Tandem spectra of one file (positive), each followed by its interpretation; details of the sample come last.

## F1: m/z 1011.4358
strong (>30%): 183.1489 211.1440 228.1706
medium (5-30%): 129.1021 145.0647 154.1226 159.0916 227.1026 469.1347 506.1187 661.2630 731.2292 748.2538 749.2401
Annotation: Low-mass fragments fit 159.0916 C10H11N2+, 154.1226 C9H16NO+, 129.1021 C6H13N2O+. Eluted at 3.2 min.

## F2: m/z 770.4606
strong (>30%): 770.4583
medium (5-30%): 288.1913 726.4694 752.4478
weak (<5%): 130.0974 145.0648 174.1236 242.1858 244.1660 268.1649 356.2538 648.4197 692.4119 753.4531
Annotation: Precursor loses CO2 to 726.4694. Low-mass fragments fit 174.1236 C7H16N3O2+, 130.0974 C5H12N3O+. Eluted at 3.2 min.

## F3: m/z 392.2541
strong (>30%): 199.1803 [C11H23N2O+]
medium (5-30%): 166.0861 [C9H12NO2+] 200.1837 227.1752 [C12H23N2O2+] 243.0874 279.1702 [C15H23N2O3+]
weak (<5%): 120.0806 149.0231 150.0912 208.0967 228.1792 232.0967 244.0912 356.1492
Annotation: Tentatively Leu-Ile-Phe, CCC(C)C(NC(=O)C(N)CC(C)C)C(=O)NC(Cc1ccccc1)C(=O)O or a related isomer (C21H33N3O4, [M+H]+). Estimated probability 0.52. Eluted at 3.3 min.

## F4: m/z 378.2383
strong (>30%): 120.0807 [C8H10N+] 219.1491 [C13H19N2O+]
medium (5-30%): 185.1648 [C10H21N2O+] 220.1527 231.1702 [C11H23N2O3+] 247.1440 [C14H19N2O2+]
weak (<5%): 102.0675 121.0842 128.1068 132.1019 133.0859 150.0913 177.1120 248.1473
Annotation: Tentatively Phe-Leu-Val, CC(C)CC(NC(=O)C(N)Cc1ccccc1)C(=O)NC(C(=O)O)C(C)C or a related isomer (C20H31N3O4, [M+H]+). Estimated probability 0.52. Eluted at 3.3 min.

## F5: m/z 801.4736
strong (>30%): 201.1232 [C9H17N2O3+] 401.2394 601.3552 [C27H49N6O9+]
medium (5-30%): 145.0646 [C10H9O+] 165.1021 [C9H13N2O+] 166.0864 [C9H12NO2+] 183.1127 [C9H15N2O2+] 202.1264 283.1287 [C13H19N2O5+] 301.1392 [C13H21N2O6+] 383.2291 402.2413 602.3579 801.4710 [precursor]
Annotation: Tentative composition C36H65N8O12+. Estimated probability 0.75. Eluted at 3.3 min.

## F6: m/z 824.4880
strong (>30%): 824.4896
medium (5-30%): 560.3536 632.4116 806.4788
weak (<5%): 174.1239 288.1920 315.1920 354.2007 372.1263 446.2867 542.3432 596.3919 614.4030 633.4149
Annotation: Precursor loses H2O to 806.4788. Low-mass fragments fit 174.1239 C7H16N3O2+. Eluted at 3.4 min.

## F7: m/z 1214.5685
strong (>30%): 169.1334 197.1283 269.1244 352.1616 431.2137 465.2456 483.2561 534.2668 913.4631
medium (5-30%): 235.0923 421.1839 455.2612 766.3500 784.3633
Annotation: Low-mass fragments fit 169.1334 C9H17N2O+. Eluted at 3.4 min.

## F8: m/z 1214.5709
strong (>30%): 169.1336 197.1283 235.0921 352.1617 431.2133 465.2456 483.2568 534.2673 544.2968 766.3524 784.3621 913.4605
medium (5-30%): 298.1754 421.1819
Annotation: Low-mass fragments fit 169.1336 C9H17N2O+. Eluted at 3.4 min.

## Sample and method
Source: Streptomyces sp.
Acquired on: Q Exactive
Method: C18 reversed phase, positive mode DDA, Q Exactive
Extract: methanol
Medium: ISP-2 agar
Time: 14 days
Material: culture extract
Data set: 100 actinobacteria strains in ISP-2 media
Keywords: Streptomyces, Natural Products, Actinobacteria
Repository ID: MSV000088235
